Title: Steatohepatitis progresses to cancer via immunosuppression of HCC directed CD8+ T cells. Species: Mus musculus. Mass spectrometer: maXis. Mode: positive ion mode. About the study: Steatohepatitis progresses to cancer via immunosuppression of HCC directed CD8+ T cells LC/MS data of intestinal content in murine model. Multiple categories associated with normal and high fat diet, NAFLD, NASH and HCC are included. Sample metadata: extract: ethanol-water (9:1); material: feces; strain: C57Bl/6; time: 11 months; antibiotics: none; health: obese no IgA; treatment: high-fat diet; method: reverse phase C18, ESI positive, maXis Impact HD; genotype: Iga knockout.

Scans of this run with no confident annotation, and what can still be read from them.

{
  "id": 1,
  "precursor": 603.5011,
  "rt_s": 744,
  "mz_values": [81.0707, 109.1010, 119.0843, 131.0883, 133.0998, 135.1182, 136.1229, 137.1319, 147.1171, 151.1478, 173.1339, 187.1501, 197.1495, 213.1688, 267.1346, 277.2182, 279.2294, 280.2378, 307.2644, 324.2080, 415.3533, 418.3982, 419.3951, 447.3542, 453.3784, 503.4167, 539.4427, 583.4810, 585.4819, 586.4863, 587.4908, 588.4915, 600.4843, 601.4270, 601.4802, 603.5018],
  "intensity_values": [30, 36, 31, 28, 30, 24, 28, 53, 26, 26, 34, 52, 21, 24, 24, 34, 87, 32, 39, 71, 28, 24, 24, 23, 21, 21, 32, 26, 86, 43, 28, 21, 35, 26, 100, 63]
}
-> Composition C38H67O5+; not identified further. This scan alone may not settle the call.

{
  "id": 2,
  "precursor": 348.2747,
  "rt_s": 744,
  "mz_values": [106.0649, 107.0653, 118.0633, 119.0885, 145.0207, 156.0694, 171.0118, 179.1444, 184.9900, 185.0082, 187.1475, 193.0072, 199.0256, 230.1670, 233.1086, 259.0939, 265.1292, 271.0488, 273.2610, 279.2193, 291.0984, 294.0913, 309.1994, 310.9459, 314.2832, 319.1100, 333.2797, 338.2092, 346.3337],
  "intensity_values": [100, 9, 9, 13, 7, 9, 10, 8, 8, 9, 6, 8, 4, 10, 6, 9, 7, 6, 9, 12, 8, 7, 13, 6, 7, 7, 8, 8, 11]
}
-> Small ions: 106.0649 C7H8N+. Tentative formulas, best first: C18H38NO5+ (score 0.15, explains 33%). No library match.

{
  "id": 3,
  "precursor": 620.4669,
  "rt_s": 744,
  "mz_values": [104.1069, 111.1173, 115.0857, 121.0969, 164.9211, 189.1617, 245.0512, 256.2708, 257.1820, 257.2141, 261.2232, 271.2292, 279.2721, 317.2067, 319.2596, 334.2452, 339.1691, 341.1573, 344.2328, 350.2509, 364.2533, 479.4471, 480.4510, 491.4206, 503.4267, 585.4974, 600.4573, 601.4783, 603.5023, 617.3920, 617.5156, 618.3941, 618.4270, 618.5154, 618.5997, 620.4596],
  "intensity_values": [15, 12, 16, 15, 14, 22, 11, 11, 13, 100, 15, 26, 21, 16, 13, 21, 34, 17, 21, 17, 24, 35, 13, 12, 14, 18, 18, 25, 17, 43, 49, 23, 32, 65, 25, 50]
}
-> Precursor loses HF to 600.4573, C5H7NO3 to 491.4206, C2H8NO4P to 479.4471. Small ions: 121.0969 C4H13N2O2+, 111.1173 C8H15+, 104.1069 C5H14NO+. No formula scored well. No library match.

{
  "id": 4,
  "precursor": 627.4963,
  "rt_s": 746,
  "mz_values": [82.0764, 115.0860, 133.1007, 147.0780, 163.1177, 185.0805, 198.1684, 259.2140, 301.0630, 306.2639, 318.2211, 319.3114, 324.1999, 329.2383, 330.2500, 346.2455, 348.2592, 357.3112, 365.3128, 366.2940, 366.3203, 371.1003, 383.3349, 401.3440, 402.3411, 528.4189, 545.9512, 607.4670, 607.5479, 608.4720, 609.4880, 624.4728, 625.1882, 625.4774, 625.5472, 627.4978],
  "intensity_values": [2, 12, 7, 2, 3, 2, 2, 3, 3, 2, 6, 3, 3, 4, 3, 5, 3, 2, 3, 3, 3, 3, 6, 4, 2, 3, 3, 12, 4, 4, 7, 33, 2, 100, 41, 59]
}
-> Best ion formula, uncertain: C40H67O5+. This scan alone may not settle the call.

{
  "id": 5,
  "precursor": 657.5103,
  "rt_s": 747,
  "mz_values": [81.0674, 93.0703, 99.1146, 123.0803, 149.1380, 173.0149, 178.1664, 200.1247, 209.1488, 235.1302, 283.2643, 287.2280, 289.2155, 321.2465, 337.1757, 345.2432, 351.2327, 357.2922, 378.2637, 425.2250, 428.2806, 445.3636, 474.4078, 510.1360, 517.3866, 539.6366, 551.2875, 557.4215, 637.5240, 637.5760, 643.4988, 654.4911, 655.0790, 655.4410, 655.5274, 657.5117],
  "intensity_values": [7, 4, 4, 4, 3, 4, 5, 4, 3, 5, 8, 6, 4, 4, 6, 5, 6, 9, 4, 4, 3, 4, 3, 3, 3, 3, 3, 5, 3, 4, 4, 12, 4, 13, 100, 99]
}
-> Best ion formula, uncertain: C39H70NaO6+. This scan alone may not settle the call.

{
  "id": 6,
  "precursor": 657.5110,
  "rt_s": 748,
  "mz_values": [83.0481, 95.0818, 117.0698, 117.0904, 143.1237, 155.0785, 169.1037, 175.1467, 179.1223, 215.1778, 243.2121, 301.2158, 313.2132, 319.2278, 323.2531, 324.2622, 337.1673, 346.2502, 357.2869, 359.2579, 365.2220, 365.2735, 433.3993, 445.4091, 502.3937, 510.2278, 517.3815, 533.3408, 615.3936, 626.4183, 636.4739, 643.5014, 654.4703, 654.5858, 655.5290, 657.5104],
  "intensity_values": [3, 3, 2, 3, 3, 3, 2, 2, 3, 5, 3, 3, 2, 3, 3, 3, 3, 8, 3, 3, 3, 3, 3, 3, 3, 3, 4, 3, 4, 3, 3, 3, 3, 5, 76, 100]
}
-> Best ion formula, uncertain: C39H70NaO6+. This scan alone may not settle the call.

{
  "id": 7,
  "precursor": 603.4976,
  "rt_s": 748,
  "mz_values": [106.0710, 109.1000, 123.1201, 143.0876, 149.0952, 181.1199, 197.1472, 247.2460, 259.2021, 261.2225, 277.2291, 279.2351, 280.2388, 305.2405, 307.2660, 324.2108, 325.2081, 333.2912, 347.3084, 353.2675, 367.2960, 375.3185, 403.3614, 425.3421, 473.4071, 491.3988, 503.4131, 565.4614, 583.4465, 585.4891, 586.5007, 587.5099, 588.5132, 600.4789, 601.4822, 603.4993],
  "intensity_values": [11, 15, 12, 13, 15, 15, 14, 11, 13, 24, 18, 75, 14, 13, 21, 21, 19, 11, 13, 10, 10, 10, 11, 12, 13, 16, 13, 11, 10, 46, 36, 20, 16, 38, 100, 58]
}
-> Best ion formula, uncertain: C38H67O5+. This scan alone may not settle the call.

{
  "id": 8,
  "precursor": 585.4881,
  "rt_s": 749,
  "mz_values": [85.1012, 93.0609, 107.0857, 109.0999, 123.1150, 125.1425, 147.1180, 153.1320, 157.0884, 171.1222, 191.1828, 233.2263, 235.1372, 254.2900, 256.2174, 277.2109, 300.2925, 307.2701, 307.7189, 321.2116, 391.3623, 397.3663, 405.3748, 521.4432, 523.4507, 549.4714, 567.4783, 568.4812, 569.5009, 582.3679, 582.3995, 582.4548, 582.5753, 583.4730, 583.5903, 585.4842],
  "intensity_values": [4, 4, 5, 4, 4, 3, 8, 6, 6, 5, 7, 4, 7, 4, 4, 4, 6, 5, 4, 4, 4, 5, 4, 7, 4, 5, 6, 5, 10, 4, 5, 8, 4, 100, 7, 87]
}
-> Best ion formula, uncertain: C38H65O4+.

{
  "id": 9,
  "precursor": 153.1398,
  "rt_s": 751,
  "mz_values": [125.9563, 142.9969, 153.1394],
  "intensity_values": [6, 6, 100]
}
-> Best ion formula, uncertain: C9H17N2+. This scan alone may not settle the call.

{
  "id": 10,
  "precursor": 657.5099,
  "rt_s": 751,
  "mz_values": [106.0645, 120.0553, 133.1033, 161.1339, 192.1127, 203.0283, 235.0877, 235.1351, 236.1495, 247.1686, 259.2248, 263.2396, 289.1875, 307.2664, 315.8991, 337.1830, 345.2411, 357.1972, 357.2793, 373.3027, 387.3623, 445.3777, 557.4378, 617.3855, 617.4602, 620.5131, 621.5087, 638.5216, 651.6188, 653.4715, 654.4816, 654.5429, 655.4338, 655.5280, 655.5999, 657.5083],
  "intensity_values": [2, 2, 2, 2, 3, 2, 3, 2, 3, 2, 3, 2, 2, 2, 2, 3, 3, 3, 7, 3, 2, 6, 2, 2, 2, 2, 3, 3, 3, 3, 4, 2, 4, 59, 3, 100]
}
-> Best ion formula, uncertain: C39H70NaO6+. This scan alone may not settle the call.

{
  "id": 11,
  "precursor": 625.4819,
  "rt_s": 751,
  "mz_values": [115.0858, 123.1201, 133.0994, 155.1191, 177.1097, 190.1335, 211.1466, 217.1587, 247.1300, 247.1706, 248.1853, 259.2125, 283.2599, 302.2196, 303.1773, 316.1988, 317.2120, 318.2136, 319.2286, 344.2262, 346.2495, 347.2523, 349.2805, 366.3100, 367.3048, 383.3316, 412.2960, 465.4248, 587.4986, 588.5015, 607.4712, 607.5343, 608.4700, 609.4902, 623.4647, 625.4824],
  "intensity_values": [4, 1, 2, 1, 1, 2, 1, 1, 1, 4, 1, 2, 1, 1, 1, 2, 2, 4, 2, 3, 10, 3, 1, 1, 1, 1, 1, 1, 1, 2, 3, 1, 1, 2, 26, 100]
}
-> Best ion formula, uncertain: C38H66NaO5+. This ion alone may not settle the call.

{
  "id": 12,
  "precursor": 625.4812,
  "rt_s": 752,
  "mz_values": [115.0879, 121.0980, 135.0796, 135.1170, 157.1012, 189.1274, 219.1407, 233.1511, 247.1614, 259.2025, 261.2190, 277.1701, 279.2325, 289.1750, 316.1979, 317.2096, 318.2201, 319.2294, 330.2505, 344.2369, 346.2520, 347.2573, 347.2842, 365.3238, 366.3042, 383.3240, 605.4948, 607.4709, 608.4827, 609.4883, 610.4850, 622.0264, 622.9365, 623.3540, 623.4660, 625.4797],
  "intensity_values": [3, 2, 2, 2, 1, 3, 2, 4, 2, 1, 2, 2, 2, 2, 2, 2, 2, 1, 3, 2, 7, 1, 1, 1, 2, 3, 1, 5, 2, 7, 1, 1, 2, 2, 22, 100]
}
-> Composition C38H66NaO5+; not identified further. This ion alone may not settle the call.

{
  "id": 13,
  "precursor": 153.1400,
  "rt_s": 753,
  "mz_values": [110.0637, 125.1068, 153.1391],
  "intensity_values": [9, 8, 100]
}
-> Best ion formula, uncertain: C9H17N2+. This scan alone may not settle the call.

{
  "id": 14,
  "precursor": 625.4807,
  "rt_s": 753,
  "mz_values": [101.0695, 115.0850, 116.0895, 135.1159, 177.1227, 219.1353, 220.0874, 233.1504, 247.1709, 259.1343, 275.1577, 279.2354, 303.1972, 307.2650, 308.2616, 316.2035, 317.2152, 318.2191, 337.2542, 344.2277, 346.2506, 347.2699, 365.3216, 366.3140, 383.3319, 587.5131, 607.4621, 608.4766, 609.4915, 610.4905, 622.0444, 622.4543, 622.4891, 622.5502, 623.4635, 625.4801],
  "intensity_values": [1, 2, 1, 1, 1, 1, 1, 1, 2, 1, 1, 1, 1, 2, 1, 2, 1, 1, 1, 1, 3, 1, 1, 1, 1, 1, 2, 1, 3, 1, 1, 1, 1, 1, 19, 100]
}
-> Best ion formula, uncertain: C38H66NaO5+. This ion alone may not settle the call.

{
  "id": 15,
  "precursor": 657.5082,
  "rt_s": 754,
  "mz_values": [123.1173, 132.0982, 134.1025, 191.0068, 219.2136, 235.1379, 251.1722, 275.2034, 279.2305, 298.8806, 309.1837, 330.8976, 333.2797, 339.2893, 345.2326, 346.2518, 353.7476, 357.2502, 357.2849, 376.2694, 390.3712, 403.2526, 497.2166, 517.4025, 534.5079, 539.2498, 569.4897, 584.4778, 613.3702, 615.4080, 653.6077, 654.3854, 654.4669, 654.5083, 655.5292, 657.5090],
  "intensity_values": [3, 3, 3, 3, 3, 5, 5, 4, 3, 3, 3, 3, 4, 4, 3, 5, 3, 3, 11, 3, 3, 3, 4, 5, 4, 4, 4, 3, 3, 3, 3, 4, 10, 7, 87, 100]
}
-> Composition C39H70NaO6+; not identified further. This ion alone may not settle the call.
